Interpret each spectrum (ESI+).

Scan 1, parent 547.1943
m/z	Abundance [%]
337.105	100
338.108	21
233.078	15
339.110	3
Formula candidates: C26H31N2O11+, score 0.09. RT 0.2 min.

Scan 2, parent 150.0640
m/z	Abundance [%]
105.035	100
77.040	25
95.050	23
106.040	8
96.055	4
Ion formula C9H9O2+; adduct and structure open. What was isolated is the M+1 isotope of that ion. Confidence 0.95. RT 0.6 min.

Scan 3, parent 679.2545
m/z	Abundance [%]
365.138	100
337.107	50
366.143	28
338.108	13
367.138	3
Formula candidates: C40H39O10+, score 0.22. RT 0.7 min.

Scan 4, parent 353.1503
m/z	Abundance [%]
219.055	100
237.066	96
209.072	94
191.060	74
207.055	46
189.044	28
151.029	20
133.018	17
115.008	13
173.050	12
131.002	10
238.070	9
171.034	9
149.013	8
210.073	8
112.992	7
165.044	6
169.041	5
Formula candidates: C12H25N4O6S+, score 0.10. RT 0.7 min.

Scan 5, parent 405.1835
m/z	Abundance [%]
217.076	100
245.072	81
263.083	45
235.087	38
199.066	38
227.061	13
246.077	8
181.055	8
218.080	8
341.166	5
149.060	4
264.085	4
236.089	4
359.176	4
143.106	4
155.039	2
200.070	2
Formula candidates: C21H29N2O4S+, score 0.42. RT 1.0 min.

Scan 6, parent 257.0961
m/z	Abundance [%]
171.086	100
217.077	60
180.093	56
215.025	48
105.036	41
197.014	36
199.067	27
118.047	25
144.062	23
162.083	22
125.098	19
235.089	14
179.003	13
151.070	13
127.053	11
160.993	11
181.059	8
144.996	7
Reads as metal adduct ion. Confidence 0.50. RT 1.0 min.

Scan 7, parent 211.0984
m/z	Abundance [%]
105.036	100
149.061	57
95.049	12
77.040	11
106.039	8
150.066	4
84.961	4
Likely 2-(2-Hydroxyethoxy)ethyl benzoate, O=C(OCCOCCO)c1ccccc1 (C11H14O4, [M+H]+). Likely class: Benzene and substituted derivatives. Confidence 0.75. RT 1.1 min.
Fragment ions: 77.040: C6H5+ phenyl; 95.049: C6H7O+ (C5H8O3 lost); 105.036: C7H5O+ benzoyl; 149.061: C9H9O2+ (piece *CCOC(=O)c1ccccc1)
Candidates for C11H14O4 [M+H]+, with the chance of each: 2-(2-Hydroxyethoxy)ethyl benzoate, O=C(OCCOCCO)c1ccccc1 0.75; something else 0.25

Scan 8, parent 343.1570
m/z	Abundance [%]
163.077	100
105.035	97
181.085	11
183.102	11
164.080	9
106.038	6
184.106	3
[M+H]+ of C20H22O5; best candidate, uncertain: Di(propylene glycol) dibenzoate, CC(COCC(C)OC(=O)c1ccccc1)OC(=O)c1ccccc1. Likely class: Benzene and substituted derivatives. Confidence 0.60. RT 1.2 min.
Fragment ions: 105.035: C7H5O+; 163.077: C10H11O2+ (C10H12O3 lost); 181.085: C10H13O3+ (C10H10O2 lost); 183.102: C10H15O3+ (C10H8O2 lost)
Candidates for C20H22O5 [M+H]+, with the chance of each: Di(propylene glycol) dibenzoate, CC(COCC(C)OC(=O)c1ccccc1)OC(=O)c1ccccc1 0.60; 2-(2-benzoyloxypropoxy)propyl benzoate, CC(COC(=O)c1ccccc1)OCC(C)OC(=O)c1ccccc1 0.11; 3-(3-benzoyloxypropoxy)propyl benzoate, O=C(OCCCOCCCOC(=O)c1ccccc1)c1ccccc1 0.10; 2-(1-benzoyloxypropan-2-yloxy)propyl benzoate, CC(COC(=O)c1ccccc1)OC(C)COC(=O)c1ccccc1 0.09; something else 0.10

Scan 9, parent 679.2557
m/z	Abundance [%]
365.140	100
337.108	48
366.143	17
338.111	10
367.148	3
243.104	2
Formula candidates: C33H43O15+, score 0.19; C40H39O10+, score 0.10; C31H44NaO15+, score 0.09. RT 1.2 min.

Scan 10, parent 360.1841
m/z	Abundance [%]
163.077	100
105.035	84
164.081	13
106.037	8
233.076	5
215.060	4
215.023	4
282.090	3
[M+NH4]+ of C20H22O5; best candidate, uncertain: Di(propylene glycol) dibenzoate, CC(COCC(C)OC(=O)c1ccccc1)OC(=O)c1ccccc1. Likely class: Benzene and substituted derivatives. Confidence 0.63. RT 1.2 min.
Fragment ions: 105.035: C7H5O+; 163.077: C10H11O2+ (C10H15NO3 lost)
Candidates for C20H22O5 [M+NH4]+, with the chance of each: Di(propylene glycol) dibenzoate, CC(COCC(C)OC(=O)c1ccccc1)OC(=O)c1ccccc1 0.63; 2-(2-benzoyloxypropoxy)propyl benzoate, CC(COC(=O)c1ccccc1)OCC(C)OC(=O)c1ccccc1 0.14; 2-(1-benzoyloxypropan-2-yloxy)propyl benzoate, CC(COC(=O)c1ccccc1)OC(C)COC(=O)c1ccccc1 0.06; 3-(3-benzoyloxypropoxy)propyl benzoate, O=C(OCCCOCCCOC(=O)c1ccccc1)c1ccccc1 0.04; something else 0.13

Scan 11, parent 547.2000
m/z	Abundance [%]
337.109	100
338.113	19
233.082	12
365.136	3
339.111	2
Formula candidates: C32H32KN2O4+, score 0.18. RT 1.5 min.

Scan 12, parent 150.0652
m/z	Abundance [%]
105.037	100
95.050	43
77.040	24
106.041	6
Best ion formula, uncertain: C7H8N3O+. This scan alone may not settle the call. Some main peaks are unassigned, so the spectrum may be mixed. RT 1.6 min.

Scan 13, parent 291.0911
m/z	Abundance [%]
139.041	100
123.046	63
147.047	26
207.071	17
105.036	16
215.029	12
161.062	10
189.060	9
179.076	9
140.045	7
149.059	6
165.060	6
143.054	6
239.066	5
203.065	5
Formula candidates: C13H15N4O2S+, score 0.54. If right, neutral C13H14N4O2S, [M+H]+. Under C13H15N4O2S+: main product ions: 215.029 C11H7N2OS+, 207.071 C9H11N4S+, 203.065 C11H11N2S+, 149.059 C9H9O2+, 147.047 C6H11O2S+, 143.054 C7H11OS+. RT 1.6 min.

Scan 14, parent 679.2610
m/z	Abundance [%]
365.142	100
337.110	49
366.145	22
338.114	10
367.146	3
Formula candidates: C33H43O15+, score 0.44. RT 1.7 min.

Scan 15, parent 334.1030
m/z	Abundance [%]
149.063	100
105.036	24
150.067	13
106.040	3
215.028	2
Formula candidates: C19H16N3OS+, score 0.16; C16H17FN3O2S+, score 0.14. RT 2.1 min.

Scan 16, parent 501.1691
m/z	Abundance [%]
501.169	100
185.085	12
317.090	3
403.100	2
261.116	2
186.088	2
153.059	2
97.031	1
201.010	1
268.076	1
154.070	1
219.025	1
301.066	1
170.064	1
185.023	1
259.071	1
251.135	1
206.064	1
Formula candidates: C25H29N2O7S+, score 0.12. RT 2.5 min.

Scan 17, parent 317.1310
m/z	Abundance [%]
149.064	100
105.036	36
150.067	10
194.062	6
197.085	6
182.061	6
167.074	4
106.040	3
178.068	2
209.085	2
Best ion formula, uncertain: C18H19O5+. What was isolated is the M+2 isotope of that ion. RT 2.5 min.

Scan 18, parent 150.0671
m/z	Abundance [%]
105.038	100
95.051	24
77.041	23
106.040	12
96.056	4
Likely formula C7H7N3O ([M+H]+, ion C7H8N3O+). Some main peaks are unassigned, so the spectrum may be mixed. RT 2.7 min.

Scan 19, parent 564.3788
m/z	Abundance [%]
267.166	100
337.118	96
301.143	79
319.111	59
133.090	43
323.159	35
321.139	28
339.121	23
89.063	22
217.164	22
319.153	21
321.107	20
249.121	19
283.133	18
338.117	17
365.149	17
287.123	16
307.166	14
Best ion formula, uncertain: C28H54NO10+. This spectrum alone may not be enough to confirm it. Confidence 0.56. RT 3.3 min.
Fragment ions: 283.133: C18H19O3+; 301.143: C18H21O4+; 337.118: C13H21O10+; 365.149: C15H25O10+ (C13H29N lost)

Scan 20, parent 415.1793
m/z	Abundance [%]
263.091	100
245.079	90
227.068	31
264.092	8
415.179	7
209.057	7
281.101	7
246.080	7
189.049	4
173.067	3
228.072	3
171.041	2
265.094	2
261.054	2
Formula candidates: C21H27N4O3S+, score 0.12. RT 3.5 min.

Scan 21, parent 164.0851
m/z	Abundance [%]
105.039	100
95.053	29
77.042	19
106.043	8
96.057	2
Formula candidates: C5H14N3OS+, score 0.50. If right, neutral C5H13N3OS, [M+H]+. Under C5H14N3OS+: peaks explained: 105.039 C4H9OS+, 77.042 C3H9S+. RT 4.4 min.

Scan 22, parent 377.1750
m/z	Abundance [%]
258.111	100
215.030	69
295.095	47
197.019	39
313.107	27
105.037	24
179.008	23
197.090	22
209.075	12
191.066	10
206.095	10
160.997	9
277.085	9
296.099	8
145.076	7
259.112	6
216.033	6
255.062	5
Formula candidates: C16H29N2O6S+, score 0.13. RT 4.6 min.

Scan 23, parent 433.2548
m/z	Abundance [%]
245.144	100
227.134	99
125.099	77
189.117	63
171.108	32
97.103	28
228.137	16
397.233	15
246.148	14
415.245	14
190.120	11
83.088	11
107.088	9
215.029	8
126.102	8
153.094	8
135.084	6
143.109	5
Neutral losses: H2O to 415.245, 2 H2O to 397.233. Fragments with one fitting formula: 97.103 C7H13+. RT 4.8 min.

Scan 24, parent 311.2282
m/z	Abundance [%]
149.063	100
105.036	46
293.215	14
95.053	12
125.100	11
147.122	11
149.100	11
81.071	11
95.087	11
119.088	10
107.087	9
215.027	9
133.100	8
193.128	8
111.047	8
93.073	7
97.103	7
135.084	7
Fragments with one fitting formula: 107.087 C8H11+, 97.103 C7H13+, 95.087 C7H11+, 81.071 C6H9+. RT 4.9 min.

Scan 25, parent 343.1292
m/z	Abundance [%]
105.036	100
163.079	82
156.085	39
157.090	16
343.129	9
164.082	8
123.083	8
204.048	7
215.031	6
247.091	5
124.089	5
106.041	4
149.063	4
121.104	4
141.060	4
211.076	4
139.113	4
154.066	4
Best ion formula, uncertain: C13H24N2NaO5S+. This spectrum alone may not be enough to confirm it. Confidence 0.58. RT 5.0 min.
Fragment ions: 105.036: C4H9OS+; 149.063: C6H13O2S+ (C7H11N2NaO3 lost); 156.085: C8H14NS+ (C5H10NNaO5 lost); 163.079: C7H15O2S+ (C6H9N2NaO3 lost); 204.048: C11H10NOS+ (C2H14NNaO4 lost); 247.091: C13H15N2OS+ (H9NaO4 lost); 343.129: C13H24N2NaO5S+ precursor

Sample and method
Organism or sample type: Homo sapiens
Mass spectrometer: maXis
Preparation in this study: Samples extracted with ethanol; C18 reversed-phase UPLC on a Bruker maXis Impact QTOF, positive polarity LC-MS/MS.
Clinical group: healthy late preterm infant
Method: C18 RP-UPLC maXis Impact positive mode
Material: oral cavity swab
Keywords: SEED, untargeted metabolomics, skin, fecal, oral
